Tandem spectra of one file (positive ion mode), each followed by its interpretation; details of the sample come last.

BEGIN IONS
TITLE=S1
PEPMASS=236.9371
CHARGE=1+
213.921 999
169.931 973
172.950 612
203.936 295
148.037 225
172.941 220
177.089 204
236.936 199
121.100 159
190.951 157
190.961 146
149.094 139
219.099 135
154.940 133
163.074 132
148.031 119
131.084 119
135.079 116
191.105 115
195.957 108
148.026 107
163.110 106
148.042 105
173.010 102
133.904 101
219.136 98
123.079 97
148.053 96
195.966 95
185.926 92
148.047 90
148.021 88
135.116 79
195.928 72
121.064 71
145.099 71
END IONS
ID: Likely inorganic or metal-containing ion. Estimated probability 0.80. Elutes at 6 s.

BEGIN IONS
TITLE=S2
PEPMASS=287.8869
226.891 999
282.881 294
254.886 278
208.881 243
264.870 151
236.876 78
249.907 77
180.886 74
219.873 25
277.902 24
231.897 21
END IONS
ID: Likely inorganic or metal-containing ion. Estimated probability 0.80. Elutes at 20 s.

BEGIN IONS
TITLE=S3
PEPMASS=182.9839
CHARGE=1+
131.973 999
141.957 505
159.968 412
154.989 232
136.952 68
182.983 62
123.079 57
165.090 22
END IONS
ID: Likely inorganic or metal-containing ion. Estimated probability 0.80. Elutes at 9 s.

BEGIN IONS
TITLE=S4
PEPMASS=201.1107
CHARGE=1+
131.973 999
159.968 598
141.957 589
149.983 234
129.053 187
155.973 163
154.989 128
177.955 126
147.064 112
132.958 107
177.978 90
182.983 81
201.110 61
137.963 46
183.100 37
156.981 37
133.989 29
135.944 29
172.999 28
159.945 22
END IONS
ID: Composition C10H17O4+; not identified further. A better scan would help confirm this. Much of the strong signal is not assigned to this ion. Elutes at 29 s.

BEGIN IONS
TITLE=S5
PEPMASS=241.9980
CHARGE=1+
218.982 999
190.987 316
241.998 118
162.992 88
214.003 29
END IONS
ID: Likely inorganic or metal-containing ion. Estimated probability 0.80. Elutes at 33 s.

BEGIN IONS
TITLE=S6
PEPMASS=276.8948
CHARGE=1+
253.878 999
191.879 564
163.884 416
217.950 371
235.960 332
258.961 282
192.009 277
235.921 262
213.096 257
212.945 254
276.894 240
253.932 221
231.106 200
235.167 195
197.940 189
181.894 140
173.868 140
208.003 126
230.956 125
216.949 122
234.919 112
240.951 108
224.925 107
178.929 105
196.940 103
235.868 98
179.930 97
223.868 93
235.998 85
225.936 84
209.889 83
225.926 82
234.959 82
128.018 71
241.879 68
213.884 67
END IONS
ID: Likely inorganic or metal-containing ion. Estimated probability 0.65. Elutes at 32 s.

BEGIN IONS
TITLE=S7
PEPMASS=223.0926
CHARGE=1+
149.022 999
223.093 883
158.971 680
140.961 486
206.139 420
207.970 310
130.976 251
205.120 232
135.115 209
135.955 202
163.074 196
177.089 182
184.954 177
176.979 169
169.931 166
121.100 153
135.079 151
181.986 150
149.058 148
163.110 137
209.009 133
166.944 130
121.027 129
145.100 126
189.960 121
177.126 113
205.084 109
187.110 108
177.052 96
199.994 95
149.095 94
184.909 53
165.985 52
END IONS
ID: Composition C10H16NaO4+; not identified further. Another ion of the same compound would help confirm this. Elutes at 7 s.

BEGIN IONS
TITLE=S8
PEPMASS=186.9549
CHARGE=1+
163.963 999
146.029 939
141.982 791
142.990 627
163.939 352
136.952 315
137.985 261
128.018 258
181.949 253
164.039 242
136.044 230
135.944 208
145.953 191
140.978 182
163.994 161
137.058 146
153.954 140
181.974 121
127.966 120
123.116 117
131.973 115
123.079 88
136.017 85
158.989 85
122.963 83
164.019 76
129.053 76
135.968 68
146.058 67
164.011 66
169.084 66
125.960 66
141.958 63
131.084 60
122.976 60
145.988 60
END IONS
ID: Likely inorganic or metal-containing ion. Estimated probability 0.80. Elutes at 31 s.

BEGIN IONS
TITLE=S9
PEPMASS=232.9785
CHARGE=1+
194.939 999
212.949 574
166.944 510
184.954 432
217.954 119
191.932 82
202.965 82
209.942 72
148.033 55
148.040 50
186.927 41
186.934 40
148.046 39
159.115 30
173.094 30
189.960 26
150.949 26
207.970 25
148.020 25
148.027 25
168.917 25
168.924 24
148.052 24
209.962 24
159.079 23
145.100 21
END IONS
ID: Likely inorganic or metal-containing ion. Estimated probability 0.80. Elutes at 18 s.

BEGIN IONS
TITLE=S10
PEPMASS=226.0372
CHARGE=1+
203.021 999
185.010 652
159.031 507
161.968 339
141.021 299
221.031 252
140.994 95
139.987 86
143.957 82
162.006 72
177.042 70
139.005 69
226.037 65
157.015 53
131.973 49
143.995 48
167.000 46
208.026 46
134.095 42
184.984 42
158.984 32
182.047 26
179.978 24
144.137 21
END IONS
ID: Reads as calcium adduct ion (CaC8H12NO4+). Estimated probability 0.88. Elutes at 11 s.

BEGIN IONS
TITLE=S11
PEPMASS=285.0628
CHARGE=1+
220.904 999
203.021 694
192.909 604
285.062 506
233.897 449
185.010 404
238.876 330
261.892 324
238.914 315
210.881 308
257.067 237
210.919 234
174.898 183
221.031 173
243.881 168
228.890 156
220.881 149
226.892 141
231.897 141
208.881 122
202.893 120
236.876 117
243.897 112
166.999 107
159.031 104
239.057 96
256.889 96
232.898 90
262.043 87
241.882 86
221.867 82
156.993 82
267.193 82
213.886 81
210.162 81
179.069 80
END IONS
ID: Mass differences fit CO to 257.067. No formula scored well. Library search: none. Elutes at 17 s.

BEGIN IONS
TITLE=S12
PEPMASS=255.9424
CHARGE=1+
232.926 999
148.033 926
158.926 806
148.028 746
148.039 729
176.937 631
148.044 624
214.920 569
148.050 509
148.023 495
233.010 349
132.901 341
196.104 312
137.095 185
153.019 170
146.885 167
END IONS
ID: Likely inorganic or metal-containing ion. A better scan would help confirm this. Estimated probability 0.78. Elutes at 8 s.

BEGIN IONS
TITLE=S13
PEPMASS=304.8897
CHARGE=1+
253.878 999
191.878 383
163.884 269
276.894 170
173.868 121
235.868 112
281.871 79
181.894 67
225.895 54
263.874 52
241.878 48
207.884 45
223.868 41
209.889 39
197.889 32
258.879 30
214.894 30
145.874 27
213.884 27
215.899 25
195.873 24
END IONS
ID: Likely inorganic or metal-containing ion. Estimated probability 0.80. Elutes at 14 s.

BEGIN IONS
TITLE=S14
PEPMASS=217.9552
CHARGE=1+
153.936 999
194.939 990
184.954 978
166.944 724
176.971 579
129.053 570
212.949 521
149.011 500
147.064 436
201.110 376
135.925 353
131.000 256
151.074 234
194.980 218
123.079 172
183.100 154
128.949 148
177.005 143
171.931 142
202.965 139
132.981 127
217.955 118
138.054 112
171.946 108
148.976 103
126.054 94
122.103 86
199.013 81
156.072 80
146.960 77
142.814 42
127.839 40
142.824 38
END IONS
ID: Likely inorganic or metal-containing ion. Estimated probability 0.80. Elutes at 12 s.

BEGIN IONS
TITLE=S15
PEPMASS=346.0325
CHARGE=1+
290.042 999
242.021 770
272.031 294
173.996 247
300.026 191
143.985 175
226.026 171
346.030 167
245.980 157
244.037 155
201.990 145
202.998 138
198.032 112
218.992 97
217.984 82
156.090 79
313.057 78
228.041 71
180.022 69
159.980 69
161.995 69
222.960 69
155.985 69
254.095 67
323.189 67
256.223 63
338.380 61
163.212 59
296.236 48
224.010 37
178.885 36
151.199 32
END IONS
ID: Reads as iron adduct ion (FeC12H18O8+). Estimated probability 0.87. Elutes at 7 s.

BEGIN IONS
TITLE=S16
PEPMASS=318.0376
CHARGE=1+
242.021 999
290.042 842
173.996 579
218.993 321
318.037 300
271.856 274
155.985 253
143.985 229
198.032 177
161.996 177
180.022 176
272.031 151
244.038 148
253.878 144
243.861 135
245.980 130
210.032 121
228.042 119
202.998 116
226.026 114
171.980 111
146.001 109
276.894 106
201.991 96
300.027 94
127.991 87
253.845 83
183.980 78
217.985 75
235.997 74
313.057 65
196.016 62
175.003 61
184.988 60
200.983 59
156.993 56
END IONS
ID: Reads as iron adduct ion (FeC11H18O7+). Estimated probability 0.90. Elutes at 13 s.

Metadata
Listed for the study as a whole: Synechococcus, environmental samples
Mass spectrometer: Orbitrap Fusion
Preparation in this study: Solid-phase extraction (PPL) of marine DOM; LC-MS/MS in positive mode on an Orbitrap Fusion.
Run details: method: positive mode MS2, Orbitrap Fusion; material: algal extract diluted in marine DOM
Title: DOM Interlab-LCMS 2021 - lab20
